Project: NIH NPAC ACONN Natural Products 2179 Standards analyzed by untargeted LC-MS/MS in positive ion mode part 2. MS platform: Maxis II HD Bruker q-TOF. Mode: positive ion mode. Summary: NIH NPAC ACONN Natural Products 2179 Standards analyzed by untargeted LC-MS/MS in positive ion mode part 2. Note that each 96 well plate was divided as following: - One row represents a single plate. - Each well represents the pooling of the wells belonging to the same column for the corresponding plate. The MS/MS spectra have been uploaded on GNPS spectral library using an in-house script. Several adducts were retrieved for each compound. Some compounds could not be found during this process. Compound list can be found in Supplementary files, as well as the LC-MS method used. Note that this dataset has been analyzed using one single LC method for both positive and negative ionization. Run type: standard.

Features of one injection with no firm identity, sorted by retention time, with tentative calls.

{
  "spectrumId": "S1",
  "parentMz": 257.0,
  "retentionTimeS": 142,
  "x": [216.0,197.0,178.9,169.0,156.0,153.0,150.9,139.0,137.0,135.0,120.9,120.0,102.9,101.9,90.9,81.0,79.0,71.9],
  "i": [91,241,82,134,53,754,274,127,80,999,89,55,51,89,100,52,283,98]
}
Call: Likely inorganic or metal-containing ion.

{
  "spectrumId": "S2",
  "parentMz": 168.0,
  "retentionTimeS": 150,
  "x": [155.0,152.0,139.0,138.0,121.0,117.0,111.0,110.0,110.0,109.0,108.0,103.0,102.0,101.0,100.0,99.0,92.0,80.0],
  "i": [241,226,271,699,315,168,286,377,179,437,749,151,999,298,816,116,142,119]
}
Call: Likely magnesium adduct ion: MgC5H8N2OS+.

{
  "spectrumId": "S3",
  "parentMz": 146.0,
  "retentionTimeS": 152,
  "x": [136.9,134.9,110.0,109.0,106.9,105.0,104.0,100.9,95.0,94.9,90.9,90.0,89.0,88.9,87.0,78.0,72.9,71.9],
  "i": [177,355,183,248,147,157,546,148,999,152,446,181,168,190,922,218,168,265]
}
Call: Likely inorganic or metal-containing ion. A better scan would help confirm this.

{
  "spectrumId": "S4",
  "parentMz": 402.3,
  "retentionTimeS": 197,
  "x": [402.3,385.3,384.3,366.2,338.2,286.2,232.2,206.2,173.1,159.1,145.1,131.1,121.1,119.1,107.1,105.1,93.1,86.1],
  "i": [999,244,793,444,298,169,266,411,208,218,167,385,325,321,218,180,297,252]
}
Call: C24H36NO4+; most likely C24H35NO4 as [M+H]+. No structure assigned.
Possible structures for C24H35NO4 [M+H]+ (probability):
Aspochalasin D, CC1=CC2C=C(C)C(C)C3C(CC(C)C)N=C(O)C23C(=O)C=CC(O)C(O)CC1, p=0.20
Aspochalasin J, CC1=CC2C=C(C)C(C)C3C(CC(C)C)NC(=O)C23OC(=O)C=CC(O)CCC1, p=0.10
CC1=CC2C=C(C)C(C)C3C(CC(C)C)NC(=O)C23OC(=O)C=CCC(O)CC1, p=0.07
none of these, p=0.63

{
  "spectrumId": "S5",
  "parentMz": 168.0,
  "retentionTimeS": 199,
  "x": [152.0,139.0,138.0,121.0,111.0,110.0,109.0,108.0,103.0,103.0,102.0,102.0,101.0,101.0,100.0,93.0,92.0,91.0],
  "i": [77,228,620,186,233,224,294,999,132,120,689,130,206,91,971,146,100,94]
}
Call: Likely magnesium adduct ion: MgC5H8N2OS+.

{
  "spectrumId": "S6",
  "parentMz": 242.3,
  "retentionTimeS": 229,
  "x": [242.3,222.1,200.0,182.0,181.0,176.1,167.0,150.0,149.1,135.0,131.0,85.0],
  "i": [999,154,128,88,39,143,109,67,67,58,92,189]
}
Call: Ion formula probably C16H36N+.

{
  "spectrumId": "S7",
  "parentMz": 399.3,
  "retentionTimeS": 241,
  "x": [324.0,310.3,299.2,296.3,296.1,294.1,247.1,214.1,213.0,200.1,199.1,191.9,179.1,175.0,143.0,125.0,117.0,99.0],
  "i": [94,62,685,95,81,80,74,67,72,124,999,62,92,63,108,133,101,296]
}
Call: Ion formula C18H40O7P+; adduct and structure open.

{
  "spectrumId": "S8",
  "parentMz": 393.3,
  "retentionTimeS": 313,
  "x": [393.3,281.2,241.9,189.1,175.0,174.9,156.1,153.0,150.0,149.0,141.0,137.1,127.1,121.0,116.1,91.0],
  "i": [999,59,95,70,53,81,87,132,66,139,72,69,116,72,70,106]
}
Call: Ion formula C22H42NaO4+; adduct and structure open. A better scan would help confirm this.
